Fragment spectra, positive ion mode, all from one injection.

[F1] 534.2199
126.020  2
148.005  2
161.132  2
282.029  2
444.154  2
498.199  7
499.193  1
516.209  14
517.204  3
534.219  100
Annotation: Mass differences fit H2O to 516.209, 2 H2O to 498.199. Low-mass fragments fit 161.132 C12H17+. Formula: undetermined. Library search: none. Retention time: 4.0 min.

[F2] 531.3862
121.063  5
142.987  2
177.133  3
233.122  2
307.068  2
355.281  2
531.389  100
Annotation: Composition C27H56NaO8+; not identified further. This ion alone may not settle the call. Retention time: 6.8 min.

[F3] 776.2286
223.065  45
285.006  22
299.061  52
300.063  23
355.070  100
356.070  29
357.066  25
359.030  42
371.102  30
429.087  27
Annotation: Likely siloxane background ion. Retention time: 8.9 min.

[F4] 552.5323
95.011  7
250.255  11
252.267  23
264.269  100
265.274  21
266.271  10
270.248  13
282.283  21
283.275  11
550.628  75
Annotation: Likely formula C35H69NO3 ([M+H]+, ion C35H70NO3+). Retention time: 9.6 min.

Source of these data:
Organism listed for the study: Chordata
Acquired on: maXis
Extract: methanol (100%)
Animal group: birds
Material: feces (bile acid extract)
Health: no disease reported
Method: C18 reverse phase, ESI positive, maXis Impact HD
Project: TEST Bile Acids
